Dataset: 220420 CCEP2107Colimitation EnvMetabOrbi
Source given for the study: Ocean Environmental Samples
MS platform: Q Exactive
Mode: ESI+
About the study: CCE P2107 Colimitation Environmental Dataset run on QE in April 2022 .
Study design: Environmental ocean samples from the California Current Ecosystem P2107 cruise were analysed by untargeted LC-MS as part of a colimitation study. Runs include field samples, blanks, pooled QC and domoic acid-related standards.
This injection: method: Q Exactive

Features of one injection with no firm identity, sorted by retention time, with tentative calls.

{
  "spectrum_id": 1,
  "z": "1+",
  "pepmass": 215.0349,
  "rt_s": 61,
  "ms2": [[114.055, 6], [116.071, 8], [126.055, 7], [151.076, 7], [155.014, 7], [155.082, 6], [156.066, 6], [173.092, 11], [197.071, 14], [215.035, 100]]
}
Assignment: Precursor loses C2H4O2 to 155.014. Small ions: 126.055 C6H8NO2+.

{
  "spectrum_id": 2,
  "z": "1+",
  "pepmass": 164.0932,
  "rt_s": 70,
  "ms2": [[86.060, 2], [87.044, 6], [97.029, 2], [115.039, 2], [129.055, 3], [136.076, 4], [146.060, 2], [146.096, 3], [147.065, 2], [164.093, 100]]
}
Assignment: C7H10N5+; most likely C7H9N5 as [M+H]+. No structure assigned.

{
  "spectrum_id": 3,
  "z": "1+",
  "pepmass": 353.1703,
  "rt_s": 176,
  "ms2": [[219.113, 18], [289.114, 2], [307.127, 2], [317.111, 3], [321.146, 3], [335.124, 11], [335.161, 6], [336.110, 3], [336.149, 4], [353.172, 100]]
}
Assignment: Ion formula probably C17H25N2O6+. This scan alone may not settle the call.

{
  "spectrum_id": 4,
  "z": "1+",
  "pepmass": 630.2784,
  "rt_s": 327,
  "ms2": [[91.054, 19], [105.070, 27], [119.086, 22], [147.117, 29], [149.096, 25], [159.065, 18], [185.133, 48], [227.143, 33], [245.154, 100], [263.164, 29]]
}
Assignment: Small ions: 159.065 C7H11O4+, 149.096 C10H13O+, 147.117 C11H15+, 119.086 C9H11+, 105.070 C8H9+, 91.054 C7H7+. Possible markers: 91.054 (benzyl or tropylium).

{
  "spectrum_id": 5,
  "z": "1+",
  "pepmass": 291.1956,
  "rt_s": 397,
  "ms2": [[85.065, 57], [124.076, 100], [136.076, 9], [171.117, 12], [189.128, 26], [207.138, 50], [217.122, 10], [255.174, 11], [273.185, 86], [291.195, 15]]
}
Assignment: Composition C18H27O3+; not identified further. (p = 1.00).
Annotated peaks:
85.065: C5H9O+
171.117: C13H15+
189.128: C13H17O+
207.138: C13H19O2+ loss of C5H8O
217.122: C14H17O2+ loss of C4H10O
255.174: C18H23O+ loss of 2 H2O
273.185: C18H25O2+ loss of H2O
291.195: precursor

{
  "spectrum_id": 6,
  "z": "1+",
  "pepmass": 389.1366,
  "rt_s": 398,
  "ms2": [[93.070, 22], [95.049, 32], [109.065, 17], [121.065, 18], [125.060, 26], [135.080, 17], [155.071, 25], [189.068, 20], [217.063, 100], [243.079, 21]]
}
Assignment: Ranked ion formulas (unconfirmed): C17H26O8P+ (86% of fragment height). If right, neutral C17H25O8P, [M+H]+. If C17H26O8P+: fragment formulas: 243.079 C11H16O4P+, 217.063 C9H14O4P+, 189.068 C8H14O3P+, 155.071 C8H11O3+, 135.080 C9H11O+, 125.060 C7H9O2+, 121.065 C8H9O+, 109.065 C7H9O+, 95.049 C6H7O+, 93.070 C7H9+. Precursor loses C6H10O4 to 243.079.

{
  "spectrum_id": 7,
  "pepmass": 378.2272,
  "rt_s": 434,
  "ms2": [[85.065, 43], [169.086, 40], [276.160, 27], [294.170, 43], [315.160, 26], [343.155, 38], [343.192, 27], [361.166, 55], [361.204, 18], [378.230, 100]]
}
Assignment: Small ions: 169.086 C9H13O3+, 85.065 C5H9O+.

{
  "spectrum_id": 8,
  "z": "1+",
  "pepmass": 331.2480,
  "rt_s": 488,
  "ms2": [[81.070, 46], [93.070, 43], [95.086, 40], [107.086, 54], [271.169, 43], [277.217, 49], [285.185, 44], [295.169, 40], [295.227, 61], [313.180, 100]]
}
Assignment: C18H35O5+; most likely C18H34O5 as [M+H]+. No structure assigned. This scan alone may not settle the call. (p = 0.88).
Annotated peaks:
81.070: C6H9+
93.070: C7H9+
95.086: C7H11+
107.086: C8H11+
277.217: C18H29O2+ loss of 3 H2O
295.227: C18H31O3+ loss of 2 H2O

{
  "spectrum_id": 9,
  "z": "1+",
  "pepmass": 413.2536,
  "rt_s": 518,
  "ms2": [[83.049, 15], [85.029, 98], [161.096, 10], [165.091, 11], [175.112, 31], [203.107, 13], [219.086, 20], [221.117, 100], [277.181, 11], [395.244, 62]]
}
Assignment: C22H37O7+; most likely C22H36O7 as [M+H]+. No structure assigned. (p = 0.77).
Annotated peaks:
83.049: C5H7O+
85.029: C4H5O2+
161.096: C11H13O+
165.091: C10H13O2+
175.112: C12H15O+
203.107: C13H15O2+
219.086: C9H15O6+
221.117: C13H17O3+

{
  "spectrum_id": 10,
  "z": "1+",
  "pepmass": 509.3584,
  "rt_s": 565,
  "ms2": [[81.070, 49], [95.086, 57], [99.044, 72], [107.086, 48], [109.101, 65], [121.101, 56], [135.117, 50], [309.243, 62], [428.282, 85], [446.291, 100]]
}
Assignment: Ion formula probably C28H49N2O6+. This ion alone may not settle the call. (p = 0.59).
Annotated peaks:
81.070: C6H9+
95.086: C7H11+
99.044: C5H7O2+
107.086: C8H11+
109.101: C8H13+
135.117: C10H15+
309.243: C19H33O3+
446.291: C26H40NO5+ loss of C2H9NO

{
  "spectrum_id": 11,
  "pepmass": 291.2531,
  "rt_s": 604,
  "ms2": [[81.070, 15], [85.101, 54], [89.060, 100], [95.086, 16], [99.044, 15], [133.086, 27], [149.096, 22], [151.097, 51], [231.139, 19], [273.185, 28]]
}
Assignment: Ion formula probably C16H35O4+. (p = 0.57).
Structure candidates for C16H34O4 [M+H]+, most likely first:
2-[2-(2-decoxyethoxy)ethoxy]ethanol, CCCCCCCCCCOCCOCCOCCO (0.13)
none of these (0.87)
Annotated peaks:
81.070: C6H9+
85.101: C6H13+
95.086: C7H11+
99.044: C5H7O2+
151.097: C6H15O4+

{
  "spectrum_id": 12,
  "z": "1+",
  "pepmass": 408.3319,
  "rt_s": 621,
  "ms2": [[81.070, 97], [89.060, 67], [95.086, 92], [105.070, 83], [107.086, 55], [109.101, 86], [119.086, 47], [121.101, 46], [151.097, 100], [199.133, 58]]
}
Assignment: Ranked ion formulas (unconfirmed): C21H46NO6+ (88% of fragment height). If right, neutral C21H42O6, [M+NH4]+. If C21H46NO6+: fragments: 199.133 C11H19O3+, 151.097 C6H15O4+, 119.086 C9H11+, 109.101 C8H13+, 107.086 C8H11+, 105.070 C8H9+, 95.086 C7H11+, 81.070 C6H9+.

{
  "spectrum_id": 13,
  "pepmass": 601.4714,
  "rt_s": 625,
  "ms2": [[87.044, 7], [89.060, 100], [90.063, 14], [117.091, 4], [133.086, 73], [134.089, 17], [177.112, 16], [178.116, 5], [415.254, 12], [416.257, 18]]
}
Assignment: Likely Polidocanol, CCCCCCCCCCCCOCCOCCOCCOCCOCCOCCOCCOCCOCCO or a close isomer (C30H62O10, [M+NH4]+). Likely class: Organooxygen compounds. What was isolated is the M+1 isotope of that ion. (p = 0.80)

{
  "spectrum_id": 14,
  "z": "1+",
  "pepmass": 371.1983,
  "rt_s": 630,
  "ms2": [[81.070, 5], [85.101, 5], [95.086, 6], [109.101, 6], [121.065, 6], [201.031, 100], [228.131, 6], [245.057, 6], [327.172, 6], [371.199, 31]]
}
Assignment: Ranked ion formulas (unconfirmed): C19H32O5P+ (84% of fragment height). Small ions: 121.065 C8H9O+, 109.101 C8H13+, 95.086 C7H11+, 85.101 C6H13+, 81.070 C6H9+.

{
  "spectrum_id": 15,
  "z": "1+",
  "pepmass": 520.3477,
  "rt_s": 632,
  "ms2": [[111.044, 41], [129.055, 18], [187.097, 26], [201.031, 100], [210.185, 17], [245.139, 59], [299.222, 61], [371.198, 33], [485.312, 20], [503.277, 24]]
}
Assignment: C26H50NO9+; most likely C26H46O9 as [M+NH4]+. No structure assigned. (p = 0.95).
Annotated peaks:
111.044: C6H7O2+
129.055: C6H9O3+
187.097: C9H15O4+
210.185: C13H24NO+
245.139: C12H21O5+
299.222: C17H31O4+
485.312: C26H45O8+ loss of H2O + NH3

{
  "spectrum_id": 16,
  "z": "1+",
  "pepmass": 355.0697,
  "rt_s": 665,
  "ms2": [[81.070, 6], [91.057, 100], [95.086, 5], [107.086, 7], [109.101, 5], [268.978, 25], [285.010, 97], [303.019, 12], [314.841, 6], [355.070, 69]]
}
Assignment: Small ions: 107.086 C8H11+, 81.070 C6H9+.

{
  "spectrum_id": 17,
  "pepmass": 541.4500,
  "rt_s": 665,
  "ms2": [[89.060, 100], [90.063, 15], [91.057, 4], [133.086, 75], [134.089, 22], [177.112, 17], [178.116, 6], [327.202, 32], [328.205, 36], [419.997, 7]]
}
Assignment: Small ions: 133.086 C6H13O3+, 89.060 C4H9O2+. Possible markers: 133.086 (polyethylene glycol unit), 89.060 (polyethylene glycol unit).
